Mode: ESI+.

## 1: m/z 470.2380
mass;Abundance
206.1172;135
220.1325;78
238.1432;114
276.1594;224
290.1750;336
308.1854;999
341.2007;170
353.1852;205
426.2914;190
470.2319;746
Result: Mass differences fit C6H10O5 to 308.1854, C6H12O6 to 290.1750. Formula: undetermined. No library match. RT = 265 s

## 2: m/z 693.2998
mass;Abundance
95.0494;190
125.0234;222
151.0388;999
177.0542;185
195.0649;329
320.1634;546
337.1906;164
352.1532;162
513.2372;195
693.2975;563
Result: Mass differences fit C6H12O6 to 513.2372. Small ions: 95.0494 C6H7O+. Formula: undetermined. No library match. RT = 265 s

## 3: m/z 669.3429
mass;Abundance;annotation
177.0549;27;C10H9O3+
347.1754;34;C22H23N2O2+
462.2195;21;
475.1873;37;C30H25N3O3+•
484.2007;22;C32H26N3O2+
507.2100;18;C40H27+
516.2282;185;C33H30N3O3+
548.2529;229;C34H34N3O4+
637.3168;117;C41H41N4O3+
669.3424;999;precursor
Result: Ion C42H45N4O4+, likely [M+H]+ of C42H44N4O4; structure open. RT = 266 s.
Ranked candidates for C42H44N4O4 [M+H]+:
- 0.16 CCC12C=CCN3CCC4(C(=C(C(=O)OC)C1)Nc1ccc(C5CC67c8ccccc8NC68C=CC6(C=CCN5C67)CC8C(=O)OC)cc14)C32 (in silico)
- 0.84 something else

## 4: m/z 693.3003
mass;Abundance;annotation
95.0494;204;C6H7O+
125.0232;251;C6H5O3+
149.0598;141;C9H9O2+
151.0388;999;C8H7O3+
177.0544;158;C10H9O3+
195.0648;305;C10H11O4+
320.1638;555;C18H24O5+•
337.1899;153;
513.2374;145;
693.2986;538;precursor
Result: Best ion formula, uncertain: C31H49O17+. This scan alone may not settle the call. RT = 266 s

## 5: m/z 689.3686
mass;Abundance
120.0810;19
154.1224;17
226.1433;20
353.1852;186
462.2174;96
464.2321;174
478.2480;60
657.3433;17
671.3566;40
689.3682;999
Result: Mass differences fit H2O to 671.3566. Small ions: 120.0810 C8H10N+. Formula candidates: C33H57N2O11S+ (score 0.31, explains 94%); C42H49N4O5+ (score 0.09, explains 90%). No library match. RT = 267 s

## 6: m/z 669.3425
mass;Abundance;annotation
120.0808;24;C8H10N+
123.1166;21;C9H15+
177.0543;245;C10H9O3+
347.1744;37;C22H23N2O2+
475.1866;22;
484.2016;23;C32H26N3O2+
516.2272;142;C33H30N3O3+
548.2538;187;C34H34N3O4+
637.3159;105;C41H41N4O3+
669.3422;999;precursor
Result: Ion C42H45N4O4+, likely [M+H]+ of C42H44N4O4; structure open. RT = 267 s.
Ranked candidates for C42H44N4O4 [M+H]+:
- 0.16 CCC12C=CCN3CCC4(C(=C(C(=O)OC)C1)Nc1ccc(C5CC67c8ccccc8NC68C=CC6(C=CCN5C67)CC8C(=O)OC)cc14)C32 (in silico)
- 0.84 something else

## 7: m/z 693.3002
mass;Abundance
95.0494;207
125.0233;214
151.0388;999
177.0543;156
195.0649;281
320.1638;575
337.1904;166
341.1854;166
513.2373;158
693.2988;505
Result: Mass differences fit C6H12O6 to 513.2373. Small ions: 95.0494 C6H7O+. Formula: undetermined. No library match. RT = 267 s

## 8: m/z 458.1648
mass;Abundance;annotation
149.0596;21;
180.0652;54;C9H10NO3+
208.0599;23;
226.0706;446;C10H12NO5+
250.1068;168;C13H16NO4+
260.0902;25;
278.1018;65;C14H16NO5+
296.1124;999;C14H18NO6+
Result: Ion C20H28NO11+, likely [M+H]+ of C20H27NO11; structure open. Class: Carboxylic acids and derivatives. RT = 268 s.
Ranked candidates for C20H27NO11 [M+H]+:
- 0.13 C=CC1C(OC2OC(CO)C(O)C(O)C2O)OC=C2C(=O)N3C(C(=O)O)CC(O)C3CC21 (in silico)
- 0.04 C=CC1C(OC2OC(CO)C(O)C(O)C2O)OC=C2C(=O)N3C(CC(O)C3C(=O)O)CC21 (in silico)
- 0.83 something else

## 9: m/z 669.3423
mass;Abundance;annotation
120.0807;12;C8H10N+
123.1171;11;C9H15+
177.0544;139;C10H9O3+
262.1458;13;
347.1752;21;C22H23N2O2+
475.1891;13;
516.2280;98;C33H30N3O3+
548.2537;156;C34H34N3O4+
637.3149;84;C41H41N4O3+
669.3425;999;precursor
Result: Ion C42H45N4O4+, likely [M+H]+ of C42H44N4O4; structure open. RT = 268 s.
Ranked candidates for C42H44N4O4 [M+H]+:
- 0.16 CCC12C=CCN3CCC4(C(=C(C(=O)OC)C1)Nc1ccc(C5CC67c8ccccc8NC68C=CC6(C=CCN5C67)CC8C(=O)OC)cc14)C32 (in silico)
- 0.84 something else

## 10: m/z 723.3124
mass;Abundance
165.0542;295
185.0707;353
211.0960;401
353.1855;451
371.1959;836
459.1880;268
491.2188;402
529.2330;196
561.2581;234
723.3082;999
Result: Mass differences fit C6H10O5 to 561.2581. Formula: undetermined. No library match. RT = 268 s

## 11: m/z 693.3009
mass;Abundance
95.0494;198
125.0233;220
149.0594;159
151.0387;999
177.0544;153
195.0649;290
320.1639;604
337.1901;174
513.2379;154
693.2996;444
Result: Mass differences fit C6H12O6 to 513.2379. Small ions: 95.0494 C6H7O+. Formula: undetermined. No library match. RT = 269 s

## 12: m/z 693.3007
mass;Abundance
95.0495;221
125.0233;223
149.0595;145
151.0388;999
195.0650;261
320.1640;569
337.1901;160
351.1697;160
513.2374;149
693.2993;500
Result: Mass differences fit C6H12O6 to 513.2374. Small ions: 95.0495 C6H7O+. Formula: undetermined. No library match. RT = 270 s

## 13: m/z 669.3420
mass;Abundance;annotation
177.0549;20;C10H9O3+
330.1342;21;C16H18N4O4+•
347.1767;31;C22H23N2O2+
475.1893;25;
489.2005;145;
507.2124;109;C40H27+
516.2269;114;C33H30N3O3+
548.2542;175;C34H34N3O4+
637.3161;94;C41H41N4O3+
669.3467;999;precursor
Result: Best ion formula, uncertain: C42H45N4O4+. This scan alone may not settle the call. RT = 271 s.
Ranked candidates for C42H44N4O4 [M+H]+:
- 0.10 CCC12C=CCN3CCC4(C(=C(C(=O)OC)C1)Nc1ccc(C5CC67c8ccccc8NC68C=CC6(C=CCN5C67)CC8C(=O)OC)cc14)C32 (in silico)
- 0.90 something else

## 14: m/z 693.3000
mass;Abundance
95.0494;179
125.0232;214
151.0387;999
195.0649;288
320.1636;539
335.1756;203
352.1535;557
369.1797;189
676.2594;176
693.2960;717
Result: Small ions: 95.0494 C6H7O+. Formula: undetermined. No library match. RT = 271 s

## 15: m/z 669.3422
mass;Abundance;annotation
120.0809;20;C8H10N+
347.1744;35;C22H23N2O2+
475.1855;14;
489.2018;25;
507.2112;21;C40H27+
516.2280;141;C33H30N3O3+
548.2538;180;C34H34N3O4+
583.3105;14;
637.3173;86;C41H41N4O3+
669.3433;999;precursor
Result: Ion C42H45N4O4+, likely [M+H]+ of C42H44N4O4; structure open. RT = 272 s.
Ranked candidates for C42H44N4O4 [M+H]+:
- 0.16 CCC12C=CCN3CCC4(C(=C(C(=O)OC)C1)Nc1ccc(C5CC67c8ccccc8NC68C=CC6(C=CCN5C67)CC8C(=O)OC)cc14)C32 (in silico)
- 0.84 something else

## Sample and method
Sample origin: Catharanthus roseus
Mass spectrometer: Orbitrap Fusion
Sample: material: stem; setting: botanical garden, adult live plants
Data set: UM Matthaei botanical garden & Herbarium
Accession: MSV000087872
